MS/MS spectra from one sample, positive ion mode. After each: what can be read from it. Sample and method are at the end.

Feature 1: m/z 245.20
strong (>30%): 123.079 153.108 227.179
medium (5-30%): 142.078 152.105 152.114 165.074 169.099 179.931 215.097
Reads as inorganic or metal-containing ion. This scan alone may not settle the call. Retention time: 9.5 min.

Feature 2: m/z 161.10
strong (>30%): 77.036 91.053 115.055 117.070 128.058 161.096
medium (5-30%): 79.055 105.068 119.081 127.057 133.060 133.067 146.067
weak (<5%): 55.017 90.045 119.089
Reads as inorganic or metal-containing ion. This scan alone may not settle the call. Retention time: 9.5 min.

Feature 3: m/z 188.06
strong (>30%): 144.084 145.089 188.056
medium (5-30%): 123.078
Reads as inorganic or metal-containing ion. This scan alone may not settle the call. Retention time: 9.5 min.

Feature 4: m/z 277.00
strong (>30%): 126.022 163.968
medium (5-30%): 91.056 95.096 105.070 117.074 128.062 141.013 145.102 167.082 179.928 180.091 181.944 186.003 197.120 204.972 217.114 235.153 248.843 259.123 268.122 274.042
Reads as inorganic or metal-containing ion. This scan alone may not settle the call. Retention time: 9.4 min.

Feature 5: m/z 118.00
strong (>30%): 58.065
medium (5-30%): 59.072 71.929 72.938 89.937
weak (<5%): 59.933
Reads as inorganic or metal-containing ion. This scan alone may not settle the call. Retention time: 9.5 min.

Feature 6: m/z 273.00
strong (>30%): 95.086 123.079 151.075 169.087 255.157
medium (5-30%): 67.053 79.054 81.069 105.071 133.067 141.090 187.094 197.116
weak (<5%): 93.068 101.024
Reads as inorganic or metal-containing ion. This scan alone may not settle the call. Retention time: 9.5 min.

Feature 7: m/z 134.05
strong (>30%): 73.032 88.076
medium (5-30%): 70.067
Reads as inorganic or metal-containing ion. This scan alone may not settle the call. Retention time: 9.4 min.

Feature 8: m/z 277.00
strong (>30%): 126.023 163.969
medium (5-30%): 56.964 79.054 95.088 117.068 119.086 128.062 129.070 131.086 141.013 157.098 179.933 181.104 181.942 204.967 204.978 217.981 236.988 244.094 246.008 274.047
Reads as inorganic or metal-containing ion. This scan alone may not settle the call. Retention time: 9.5 min.

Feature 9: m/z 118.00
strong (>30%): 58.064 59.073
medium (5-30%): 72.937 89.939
Reads as inorganic or metal-containing ion. This scan alone may not settle the call. Retention time: 9.4 min.

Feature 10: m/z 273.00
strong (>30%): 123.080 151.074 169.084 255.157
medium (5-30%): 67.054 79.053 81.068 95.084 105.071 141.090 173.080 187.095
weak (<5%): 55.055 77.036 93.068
Reads as inorganic or metal-containing ion. This scan alone may not settle the call. Retention time: 9.4 min.

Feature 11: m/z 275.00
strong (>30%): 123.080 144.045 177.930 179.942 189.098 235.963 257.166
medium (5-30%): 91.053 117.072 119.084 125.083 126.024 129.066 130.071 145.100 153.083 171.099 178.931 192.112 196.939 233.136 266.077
No annotation. Retention time: 9.5 min.

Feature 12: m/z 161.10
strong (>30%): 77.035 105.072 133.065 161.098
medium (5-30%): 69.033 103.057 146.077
Reads as inorganic or metal-containing ion. This scan alone may not settle the call. Retention time: 9.5 min.

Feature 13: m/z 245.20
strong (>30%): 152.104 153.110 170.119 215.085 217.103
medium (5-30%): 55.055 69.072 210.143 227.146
Reads as inorganic or metal-containing ion. This scan alone may not settle the call. Retention time: 9.4 min.

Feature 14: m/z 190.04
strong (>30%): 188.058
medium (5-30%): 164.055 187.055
Reads as inorganic or metal-containing ion. This scan alone may not settle the call. Retention time: 9.5 min.

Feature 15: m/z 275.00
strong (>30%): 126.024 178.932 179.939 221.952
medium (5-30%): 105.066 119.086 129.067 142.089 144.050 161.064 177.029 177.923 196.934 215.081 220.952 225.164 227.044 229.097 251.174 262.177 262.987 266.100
No annotation. Retention time: 9.5 min.

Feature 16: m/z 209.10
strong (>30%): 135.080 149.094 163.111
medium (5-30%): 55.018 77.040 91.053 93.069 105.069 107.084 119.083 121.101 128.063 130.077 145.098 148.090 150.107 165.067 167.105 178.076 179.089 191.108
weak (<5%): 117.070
Reads as inorganic or metal-containing ion. This scan alone may not settle the call. Retention time: 9.5 min.

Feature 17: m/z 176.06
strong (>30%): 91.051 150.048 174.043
Reads as inorganic or metal-containing ion. This scan alone may not settle the call. Retention time: 9.5 min.

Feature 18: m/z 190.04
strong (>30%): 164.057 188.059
Reads as inorganic or metal-containing ion. This scan alone may not settle the call. Retention time: 9.4 min.

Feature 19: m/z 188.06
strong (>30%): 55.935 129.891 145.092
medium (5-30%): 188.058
Reads as inorganic or metal-containing ion. This scan alone may not settle the call. Retention time: 9.5 min.

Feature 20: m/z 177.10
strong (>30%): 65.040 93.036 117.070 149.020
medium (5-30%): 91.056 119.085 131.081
Reads as inorganic or metal-containing ion. This scan alone may not settle the call. Retention time: 9.5 min.

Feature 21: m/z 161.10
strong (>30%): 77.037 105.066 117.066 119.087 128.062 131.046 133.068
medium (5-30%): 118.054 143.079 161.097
Reads as inorganic or metal-containing ion. This scan alone may not settle the call. Retention time: 9.4 min.

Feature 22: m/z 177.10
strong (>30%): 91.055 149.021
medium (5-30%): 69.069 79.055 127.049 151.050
Reads as inorganic or metal-containing ion. This scan alone may not settle the call. Retention time: 9.4 min.

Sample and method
Organism: Mus musculus
Instrument: ABI Sciex 5600 TripleTOF
Study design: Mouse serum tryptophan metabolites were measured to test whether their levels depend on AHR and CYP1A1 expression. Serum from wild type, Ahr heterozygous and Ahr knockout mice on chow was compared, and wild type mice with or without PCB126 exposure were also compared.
Genotype: Ahr heterozygous (Ahr+/-)
Material: serum
Treatment: none (chow diet)
Sample: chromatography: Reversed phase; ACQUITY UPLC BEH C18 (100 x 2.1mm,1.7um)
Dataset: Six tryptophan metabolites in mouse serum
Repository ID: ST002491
